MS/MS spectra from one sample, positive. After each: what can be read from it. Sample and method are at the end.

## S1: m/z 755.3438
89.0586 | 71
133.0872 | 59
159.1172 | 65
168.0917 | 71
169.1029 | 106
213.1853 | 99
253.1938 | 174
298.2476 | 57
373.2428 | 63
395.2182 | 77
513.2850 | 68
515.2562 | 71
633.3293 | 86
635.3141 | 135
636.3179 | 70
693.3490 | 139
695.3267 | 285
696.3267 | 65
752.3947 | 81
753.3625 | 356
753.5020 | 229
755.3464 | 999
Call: Tentative composition C35H56NaO16+. This spectrum alone may not be enough to confirm it. Eluted at 5.9 min.

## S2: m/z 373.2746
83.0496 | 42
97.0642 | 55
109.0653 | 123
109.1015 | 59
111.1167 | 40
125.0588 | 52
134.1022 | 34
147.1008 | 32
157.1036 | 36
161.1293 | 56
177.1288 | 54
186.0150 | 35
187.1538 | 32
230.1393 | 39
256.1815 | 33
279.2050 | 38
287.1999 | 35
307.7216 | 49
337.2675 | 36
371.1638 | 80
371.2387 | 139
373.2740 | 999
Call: The ion is C24H37O3+. This scan alone may not settle the call. Eluted at 5.9 min.

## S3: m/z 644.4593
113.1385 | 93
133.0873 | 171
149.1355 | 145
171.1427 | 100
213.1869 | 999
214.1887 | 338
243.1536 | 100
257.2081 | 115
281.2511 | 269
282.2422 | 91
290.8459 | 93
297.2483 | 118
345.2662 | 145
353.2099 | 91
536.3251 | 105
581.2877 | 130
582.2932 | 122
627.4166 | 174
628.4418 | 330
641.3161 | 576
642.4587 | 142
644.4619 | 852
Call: Unknown. Eluted at 5.9 min.

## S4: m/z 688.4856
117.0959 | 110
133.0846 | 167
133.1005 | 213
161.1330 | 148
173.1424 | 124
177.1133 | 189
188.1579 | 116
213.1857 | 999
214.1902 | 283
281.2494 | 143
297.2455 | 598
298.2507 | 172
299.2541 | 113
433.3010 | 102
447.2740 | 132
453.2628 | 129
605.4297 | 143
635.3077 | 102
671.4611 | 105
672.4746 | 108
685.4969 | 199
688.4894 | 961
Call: Fragments with one fitting formula: 161.1330 C12H17+. Eluted at 5.9 min.

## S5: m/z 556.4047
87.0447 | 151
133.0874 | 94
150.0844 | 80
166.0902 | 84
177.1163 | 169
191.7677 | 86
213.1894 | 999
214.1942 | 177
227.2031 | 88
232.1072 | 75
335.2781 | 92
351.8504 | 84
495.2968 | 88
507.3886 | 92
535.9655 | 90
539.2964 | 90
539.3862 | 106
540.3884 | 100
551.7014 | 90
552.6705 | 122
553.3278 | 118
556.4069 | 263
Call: The ion is C27H58NO10+. This scan alone may not settle the call. Some main peaks are unassigned, so the spectrum may be mixed. Eluted at 5.9 min.

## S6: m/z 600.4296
87.0431 | 169 <C4H7O2+>
89.0604 | 135 <C4H9O2+>
133.0841 | 172
133.0990 | 117
155.0901 | 75
157.0833 | 87
157.1288 | 127
175.0994 | 67
213.1858 | 999 <C13H25O2+>
214.1864 | 123
215.1782 | 149 <C16H23+>
228.1829 | 82
229.1948 | 84 <C17H25+>
297.2469 | 82
361.2394 | 148
541.2817 | 78
581.4341 | 93
583.3994 | 221
597.3401 | 162
598.3287 | 67
598.4559 | 260
600.4328 | 452 <precursor>
Call: Ion C29H62NO11+, likely [M+NH4]+ of C29H58O11; structure open. This scan alone may not settle the call. Eluted at 5.9 min.
Structure candidates for C29H58O11 [M+NH4]+, most likely first: CCCCCCCCCCC(=O)OCCOCCOCCOCCOCCOCCOCCOCCOCCO (in silico) 0.15 | something else 0.85

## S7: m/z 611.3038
133.0970 | 27
173.1317 | 30 <C13H17+>
175.0967 | 20 <C8H15O4+>
229.1934 | 71
230.2018 | 28 <C17H26+•>
289.2142 | 21
294.9339 | 23
371.2181 | 48 <C21H32NaO4+>
429.2565 | 22
431.2429 | 73
489.2883 | 44 <C21H45O12+>
491.2619 | 115
492.2715 | 36
531.3093 | 22
549.3054 | 70 <C28H46NaO9+>
550.3009 | 20
551.2812 | 196 <C27H44NaO10+>
552.2860 | 66
553.2863 | 26
608.3068 | 28
609.3262 | 270
611.3057 | 999 <precursor>
Call: Tentative composition C29H48NaO12+. This scan alone may not settle the call. Eluted at 6.0 min.

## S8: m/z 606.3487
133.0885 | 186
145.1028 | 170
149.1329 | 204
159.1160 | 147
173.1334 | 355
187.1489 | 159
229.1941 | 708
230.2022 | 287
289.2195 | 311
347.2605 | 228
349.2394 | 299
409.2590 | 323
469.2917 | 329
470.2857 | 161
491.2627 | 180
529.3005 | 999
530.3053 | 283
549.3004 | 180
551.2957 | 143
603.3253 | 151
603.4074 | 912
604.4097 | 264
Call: Tentative composition C29H52NO12+. This scan alone may not settle the call. Eluted at 6.0 min.

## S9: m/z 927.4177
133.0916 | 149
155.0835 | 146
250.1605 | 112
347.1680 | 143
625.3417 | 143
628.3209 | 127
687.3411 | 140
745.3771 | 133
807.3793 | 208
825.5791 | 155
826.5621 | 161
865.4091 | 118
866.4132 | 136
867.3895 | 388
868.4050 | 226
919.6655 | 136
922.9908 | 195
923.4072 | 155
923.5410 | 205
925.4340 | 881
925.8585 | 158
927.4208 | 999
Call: Tentative composition C43H68NaO20+. This scan alone may not settle the call. Eluted at 6.0 min.

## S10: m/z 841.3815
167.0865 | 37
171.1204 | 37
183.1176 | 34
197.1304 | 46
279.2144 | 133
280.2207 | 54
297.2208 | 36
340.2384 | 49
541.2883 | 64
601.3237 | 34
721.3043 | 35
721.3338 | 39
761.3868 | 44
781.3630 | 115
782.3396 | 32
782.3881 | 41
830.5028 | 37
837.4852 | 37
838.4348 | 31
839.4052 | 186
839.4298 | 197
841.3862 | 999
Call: Tentative composition C39H62NaO18+. This ion alone may not settle the call. Eluted at 6.0 min.

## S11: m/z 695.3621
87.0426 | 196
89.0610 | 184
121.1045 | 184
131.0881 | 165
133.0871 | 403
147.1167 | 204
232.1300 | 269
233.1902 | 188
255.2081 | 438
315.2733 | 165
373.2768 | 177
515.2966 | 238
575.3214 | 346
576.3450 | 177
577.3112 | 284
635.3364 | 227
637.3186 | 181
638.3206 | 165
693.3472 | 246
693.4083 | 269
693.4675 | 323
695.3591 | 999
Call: The ion is C36H55O13+. This scan alone may not settle the call. Eluted at 6.0 min.

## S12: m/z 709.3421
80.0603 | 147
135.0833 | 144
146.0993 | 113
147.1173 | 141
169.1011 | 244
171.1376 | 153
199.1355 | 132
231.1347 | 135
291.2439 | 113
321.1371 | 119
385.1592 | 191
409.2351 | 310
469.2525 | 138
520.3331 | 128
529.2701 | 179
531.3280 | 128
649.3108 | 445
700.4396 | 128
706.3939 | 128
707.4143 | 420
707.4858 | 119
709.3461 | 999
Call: Fragments with one fitting formula: 169.1011 C13H13+, 147.1173 C11H15+. Eluted at 6.0 min.

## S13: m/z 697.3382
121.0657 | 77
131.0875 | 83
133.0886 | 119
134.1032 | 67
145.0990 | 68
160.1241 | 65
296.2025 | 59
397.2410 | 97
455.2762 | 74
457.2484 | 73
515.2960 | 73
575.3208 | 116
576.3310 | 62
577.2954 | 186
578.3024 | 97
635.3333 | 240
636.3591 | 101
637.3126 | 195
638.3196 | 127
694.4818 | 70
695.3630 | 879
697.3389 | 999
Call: Tentative composition C33H54NaO14+. This scan alone may not settle the call. Eluted at 6.0 min.

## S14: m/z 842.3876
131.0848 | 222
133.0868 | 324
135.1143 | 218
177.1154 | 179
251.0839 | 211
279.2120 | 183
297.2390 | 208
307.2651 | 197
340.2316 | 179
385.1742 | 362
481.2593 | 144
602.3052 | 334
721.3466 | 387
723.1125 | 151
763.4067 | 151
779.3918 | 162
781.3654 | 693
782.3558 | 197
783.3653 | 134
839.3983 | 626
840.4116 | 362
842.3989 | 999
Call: Fragments with one fitting formula: 131.0848 C10H11+. Eluted at 6.0 min.

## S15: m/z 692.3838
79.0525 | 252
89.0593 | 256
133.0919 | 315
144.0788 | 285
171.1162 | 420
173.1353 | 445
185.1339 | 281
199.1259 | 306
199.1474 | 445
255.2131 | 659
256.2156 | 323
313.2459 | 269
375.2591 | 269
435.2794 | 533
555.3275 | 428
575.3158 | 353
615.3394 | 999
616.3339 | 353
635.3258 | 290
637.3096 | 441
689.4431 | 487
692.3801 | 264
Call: Tentative composition C33H58NO14+. This scan alone may not settle the call. Eluted at 6.1 min.

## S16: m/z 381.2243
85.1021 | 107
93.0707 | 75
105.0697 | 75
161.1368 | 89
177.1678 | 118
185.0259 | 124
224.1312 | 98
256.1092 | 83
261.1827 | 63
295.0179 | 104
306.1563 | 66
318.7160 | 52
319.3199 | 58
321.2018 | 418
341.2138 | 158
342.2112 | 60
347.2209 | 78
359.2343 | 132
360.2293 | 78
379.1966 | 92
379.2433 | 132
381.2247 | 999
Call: Tentative composition C19H34NaO6+. This scan alone may not settle the call. Eluted at 6.1 min.

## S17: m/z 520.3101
85.1028 | 50
94.0746 | 64
119.0867 | 140
121.0988 | 81
128.1536 | 55
133.0994 | 115
144.0793 | 47
147.1158 | 114 <C11H15+>
188.1068 | 51 <C12H14NO+>
203.1798 | 999 <C15H23+>
204.1859 | 221
221.1910 | 45
227.2029 | 80
385.1693 | 55
441.2499 | 49 <C23H37O8+>
443.2682 | 305
444.2633 | 65
445.0479 | 61
449.1679 | 70
454.1651 | 70
455.2581 | 51
517.3245 | 66
Call: The ion is C25H46NO10+. This scan alone may not settle the call. Eluted at 6.1 min.

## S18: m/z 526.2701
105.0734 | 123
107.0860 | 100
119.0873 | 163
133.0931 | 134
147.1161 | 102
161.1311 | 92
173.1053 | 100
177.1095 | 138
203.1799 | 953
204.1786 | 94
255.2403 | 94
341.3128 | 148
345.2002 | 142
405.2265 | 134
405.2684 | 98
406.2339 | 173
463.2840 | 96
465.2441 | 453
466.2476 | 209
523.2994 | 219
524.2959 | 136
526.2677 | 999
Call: Fragments with one fitting formula: 147.1161 C11H15+, 107.0860 C8H11+. Eluted at 6.1 min.

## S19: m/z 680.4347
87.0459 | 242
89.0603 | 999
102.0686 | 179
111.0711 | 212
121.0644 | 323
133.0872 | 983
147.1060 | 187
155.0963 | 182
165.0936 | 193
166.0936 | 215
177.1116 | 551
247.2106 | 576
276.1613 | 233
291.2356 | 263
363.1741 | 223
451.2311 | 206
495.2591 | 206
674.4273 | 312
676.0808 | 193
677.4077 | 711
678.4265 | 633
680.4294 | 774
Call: Tentative composition C30H67NO13P+. Eluted at 6.1 min.

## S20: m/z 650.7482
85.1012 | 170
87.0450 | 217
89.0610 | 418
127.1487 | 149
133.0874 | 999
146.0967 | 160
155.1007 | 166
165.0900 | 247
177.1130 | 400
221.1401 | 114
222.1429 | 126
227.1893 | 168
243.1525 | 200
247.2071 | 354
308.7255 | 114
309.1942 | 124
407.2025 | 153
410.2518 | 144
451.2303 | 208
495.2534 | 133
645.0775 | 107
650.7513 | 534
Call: Fragments with one fitting formula: 146.0967 C10H12N+, 127.1487 C9H19+, 85.1012 C6H13+. Eluted at 6.1 min.

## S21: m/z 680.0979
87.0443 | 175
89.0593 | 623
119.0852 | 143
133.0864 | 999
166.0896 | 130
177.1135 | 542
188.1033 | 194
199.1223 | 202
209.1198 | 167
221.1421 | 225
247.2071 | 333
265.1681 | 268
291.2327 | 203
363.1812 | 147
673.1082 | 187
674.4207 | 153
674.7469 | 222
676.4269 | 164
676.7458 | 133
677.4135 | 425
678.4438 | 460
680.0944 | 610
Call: Fragments with one fitting formula: 119.0852 C9H11+, 89.0593 C4H9O2+, 87.0443 C4H7O2+. Eluted at 6.1 min.

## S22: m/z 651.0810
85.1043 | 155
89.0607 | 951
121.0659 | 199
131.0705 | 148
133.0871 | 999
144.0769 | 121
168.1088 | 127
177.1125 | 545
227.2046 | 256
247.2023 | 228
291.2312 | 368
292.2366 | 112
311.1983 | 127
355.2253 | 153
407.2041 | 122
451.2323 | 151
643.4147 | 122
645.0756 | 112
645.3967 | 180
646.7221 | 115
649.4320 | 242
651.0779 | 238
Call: Fragments with one fitting formula: 131.0705 C6H11O3+. Eluted at 6.1 min.

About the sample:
Species: Homo sapiens
Mass spectrometer: maXis impact HD
Study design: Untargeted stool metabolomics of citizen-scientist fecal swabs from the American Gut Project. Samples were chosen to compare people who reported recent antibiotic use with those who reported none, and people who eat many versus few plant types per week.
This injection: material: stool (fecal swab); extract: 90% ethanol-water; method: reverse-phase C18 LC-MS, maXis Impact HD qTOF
Study: American Gut Phase 1 - Metabolomics
